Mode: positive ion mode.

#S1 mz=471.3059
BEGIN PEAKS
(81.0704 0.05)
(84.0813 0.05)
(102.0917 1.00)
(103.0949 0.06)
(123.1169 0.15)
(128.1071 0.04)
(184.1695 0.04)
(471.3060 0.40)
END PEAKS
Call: Tentative composition C24H43N2O7+. Retention 232 s.
Assigned peaks: 471.3060 precursor | 184.1695 C11H22NO+ | 128.1071 C7H14NO+ | 123.1169 C9H15+ | 102.0917 C5H12NO+ | 84.0813 C5H10N+ | 81.0704 C6H9+

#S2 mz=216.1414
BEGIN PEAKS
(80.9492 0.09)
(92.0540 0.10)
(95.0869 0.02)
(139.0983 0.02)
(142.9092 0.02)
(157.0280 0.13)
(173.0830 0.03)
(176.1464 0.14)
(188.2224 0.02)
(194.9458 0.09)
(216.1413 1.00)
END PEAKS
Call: No confident match or formula. Retention 236 s.

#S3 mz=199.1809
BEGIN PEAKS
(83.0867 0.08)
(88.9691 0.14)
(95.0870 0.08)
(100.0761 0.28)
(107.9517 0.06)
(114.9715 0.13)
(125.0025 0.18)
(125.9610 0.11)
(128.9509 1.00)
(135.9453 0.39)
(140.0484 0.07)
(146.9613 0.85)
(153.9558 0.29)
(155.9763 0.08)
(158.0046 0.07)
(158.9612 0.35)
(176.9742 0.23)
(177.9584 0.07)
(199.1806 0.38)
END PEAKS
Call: Tentative composition C11H23N2O+. This spectrum alone may not be enough to confirm it. Much of the strong signal is not assigned to this ion. Retention 225 s.

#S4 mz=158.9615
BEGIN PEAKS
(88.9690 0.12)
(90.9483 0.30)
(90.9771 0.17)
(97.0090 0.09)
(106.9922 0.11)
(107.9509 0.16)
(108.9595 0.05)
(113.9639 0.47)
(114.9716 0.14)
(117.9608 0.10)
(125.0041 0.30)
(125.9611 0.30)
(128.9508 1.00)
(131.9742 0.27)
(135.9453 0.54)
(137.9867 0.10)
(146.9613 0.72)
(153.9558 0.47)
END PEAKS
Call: Reads as inorganic or metal-containing ion. Retention 234 s.

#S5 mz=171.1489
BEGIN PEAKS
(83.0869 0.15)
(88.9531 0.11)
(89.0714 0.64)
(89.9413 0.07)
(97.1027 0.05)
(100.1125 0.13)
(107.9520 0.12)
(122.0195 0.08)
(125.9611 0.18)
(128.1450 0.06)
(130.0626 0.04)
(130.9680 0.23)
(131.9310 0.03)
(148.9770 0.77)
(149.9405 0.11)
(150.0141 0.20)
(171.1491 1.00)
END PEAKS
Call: Ion formula C9H19N2O+; adduct and structure open. This scan alone may not settle the call. Retention 231 s.

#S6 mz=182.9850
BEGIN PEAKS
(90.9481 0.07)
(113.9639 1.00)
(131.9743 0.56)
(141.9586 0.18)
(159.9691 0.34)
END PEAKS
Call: Reads as inorganic or metal-containing ion. Retention 227 s.

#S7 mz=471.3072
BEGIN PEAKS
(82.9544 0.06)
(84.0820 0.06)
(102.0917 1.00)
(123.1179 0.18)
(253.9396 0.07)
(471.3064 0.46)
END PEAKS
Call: Tentative composition C24H43N2O7+. This scan alone may not settle the call. Retention 237 s.
Assigned peaks: 471.3064 precursor | 123.1179 C9H15+ | 102.0917 C5H12NO+ | 84.0820 C5H10N+

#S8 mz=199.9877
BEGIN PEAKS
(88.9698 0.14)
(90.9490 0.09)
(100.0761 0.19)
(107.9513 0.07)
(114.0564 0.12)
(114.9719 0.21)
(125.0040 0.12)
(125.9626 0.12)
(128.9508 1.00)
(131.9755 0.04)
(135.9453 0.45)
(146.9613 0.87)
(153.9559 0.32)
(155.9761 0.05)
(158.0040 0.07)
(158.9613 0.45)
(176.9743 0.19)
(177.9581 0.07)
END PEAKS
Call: Reads as inorganic or metal-containing ion. Retention 236 s.

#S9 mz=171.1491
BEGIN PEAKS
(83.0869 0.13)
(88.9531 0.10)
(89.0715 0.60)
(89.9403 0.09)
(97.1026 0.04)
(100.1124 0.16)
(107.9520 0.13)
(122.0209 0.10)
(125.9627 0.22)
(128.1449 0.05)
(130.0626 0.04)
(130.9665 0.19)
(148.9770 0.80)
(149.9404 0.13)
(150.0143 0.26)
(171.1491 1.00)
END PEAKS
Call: Ion formula C9H19N2O+; adduct and structure open. This scan alone may not settle the call. Retention 226 s.

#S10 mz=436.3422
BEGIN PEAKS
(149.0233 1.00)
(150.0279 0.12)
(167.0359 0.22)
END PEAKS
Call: C26H46NO4+; most likely C26H42O4 as [M+NH4]+. No structure assigned. Likely class: Benzene and substituted derivatives. Retention 233 s.
Assigned peaks: 149.0233 C8H5O3+
Candidates for C26H42O4 [M+NH4]+, with the chance of each: Dinonyl phthalate, CCCCCCCCCOC(=O)c1ccccc1C(=O)OCCCCCCCCC: 0.10 | dinonan-2-yl benzene-1,3-dicarboxylate, CCCCCCCC(C)OC(=O)c1cccc(C(=O)OC(C)CCCCCCC)c1: 0.03 | Di(2,6-dimethyl-4-heptyl) phthalate, CC(C)CC(CC(C)C)OC(=O)c1ccccc1C(=O)OC(CC(C)C)CC(C)C: 0.03 | not listed: 0.84

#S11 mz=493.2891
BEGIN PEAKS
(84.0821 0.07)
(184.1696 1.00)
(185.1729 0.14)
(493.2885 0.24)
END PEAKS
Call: Tentative composition C24H42N2NaO7+. This scan alone may not settle the call. Retention 224 s.
Assigned peaks: 493.2885 precursor | 184.1696 C11H22NO+

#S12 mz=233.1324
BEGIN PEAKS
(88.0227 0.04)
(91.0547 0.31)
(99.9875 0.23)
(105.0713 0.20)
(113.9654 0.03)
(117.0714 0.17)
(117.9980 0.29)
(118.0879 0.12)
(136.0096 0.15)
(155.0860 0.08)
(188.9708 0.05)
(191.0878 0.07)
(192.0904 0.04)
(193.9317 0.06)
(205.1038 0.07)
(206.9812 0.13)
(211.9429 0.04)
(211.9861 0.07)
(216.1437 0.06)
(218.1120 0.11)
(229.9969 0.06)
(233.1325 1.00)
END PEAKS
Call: Ion formula C18H17+; adduct and structure open. This scan alone may not settle the call. Retention 233 s.

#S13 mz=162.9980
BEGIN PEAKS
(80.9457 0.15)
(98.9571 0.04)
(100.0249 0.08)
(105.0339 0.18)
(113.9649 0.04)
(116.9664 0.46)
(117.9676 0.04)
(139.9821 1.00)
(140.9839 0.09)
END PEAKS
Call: Reads as inorganic or metal-containing ion. Retention 225 s.

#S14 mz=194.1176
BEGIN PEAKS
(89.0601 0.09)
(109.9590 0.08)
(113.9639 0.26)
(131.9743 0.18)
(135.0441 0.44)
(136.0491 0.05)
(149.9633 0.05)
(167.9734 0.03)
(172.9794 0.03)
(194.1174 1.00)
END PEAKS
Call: Tentative composition C11H16NO2+. Retention 230 s.

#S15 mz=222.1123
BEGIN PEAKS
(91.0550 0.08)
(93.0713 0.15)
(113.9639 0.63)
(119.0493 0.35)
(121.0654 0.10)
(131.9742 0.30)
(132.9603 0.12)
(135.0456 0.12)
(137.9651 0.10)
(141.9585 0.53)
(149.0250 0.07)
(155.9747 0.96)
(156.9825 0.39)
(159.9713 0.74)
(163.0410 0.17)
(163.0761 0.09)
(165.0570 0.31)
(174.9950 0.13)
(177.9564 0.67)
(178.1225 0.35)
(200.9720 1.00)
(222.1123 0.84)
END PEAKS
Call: Tentative composition C12H16NO3+. This spectrum alone may not be enough to confirm it. Much of the strong signal is not assigned to this ion. Retention 236 s.

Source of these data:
Organism or sample type: Homo sapiens
Mass spectrometer: Q Exactive
Preparation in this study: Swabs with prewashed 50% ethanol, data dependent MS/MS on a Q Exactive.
Extract: 50% ethanol swab
Material: skin or object surface swab
Data set: MS Group 4 Person 4.1 through 4.4
